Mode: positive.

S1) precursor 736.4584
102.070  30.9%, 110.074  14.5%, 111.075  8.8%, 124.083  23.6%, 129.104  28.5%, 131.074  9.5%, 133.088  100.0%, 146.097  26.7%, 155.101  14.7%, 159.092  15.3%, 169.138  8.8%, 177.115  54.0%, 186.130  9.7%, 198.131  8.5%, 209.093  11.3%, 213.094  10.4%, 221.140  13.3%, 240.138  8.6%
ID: Low-mass fragments fit 146.097 C10H12N+. Formula: undetermined. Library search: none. It comes off at 5.3 min.

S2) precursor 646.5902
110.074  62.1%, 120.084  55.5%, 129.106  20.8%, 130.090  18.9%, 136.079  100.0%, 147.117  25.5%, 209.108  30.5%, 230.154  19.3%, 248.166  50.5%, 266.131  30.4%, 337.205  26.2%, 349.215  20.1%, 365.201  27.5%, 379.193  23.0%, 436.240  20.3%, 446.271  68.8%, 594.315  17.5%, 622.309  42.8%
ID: Low-mass fragments fit 147.117 C11H15+. Formula: undetermined. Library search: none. It comes off at 5.5 min.

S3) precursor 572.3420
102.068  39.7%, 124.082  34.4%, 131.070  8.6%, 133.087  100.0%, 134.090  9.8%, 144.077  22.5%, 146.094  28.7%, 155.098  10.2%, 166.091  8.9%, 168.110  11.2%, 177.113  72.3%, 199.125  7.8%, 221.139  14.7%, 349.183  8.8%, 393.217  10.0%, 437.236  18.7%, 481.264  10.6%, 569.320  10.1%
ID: [M+H]+ of C24H49N3O12; best candidate, uncertain: [N-]=[N+]=NCCOCCOCCOCCOCCOCCOCCOCCOCCOCCOCCOCCO. A better scan would help confirm this. It comes off at 5.5 min.
Ranked candidates for C24H49N3O12 [M+H]+: [N-]=[N+]=NCCOCCOCCOCCOCCOCCOCCOCCOCCOCCOCCOCCO, p=0.67; other, p=0.33
Annotated peaks: 131.070: C6H11O3+; 133.087: C6H13O3+; 144.077: C5H10N3O2+; 177.113: C8H17O4+; 221.139: C10H21O5+; 349.183: C16H29O8+; 437.236: C20H37O10+; 481.264: C22H41O11+ (loss of C2H9N3O)

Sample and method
Organism: Homo sapiens
MS platform: maXis
Material: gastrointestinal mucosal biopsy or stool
Method: aqueous extract, maXis
Project: Human dataset
Repository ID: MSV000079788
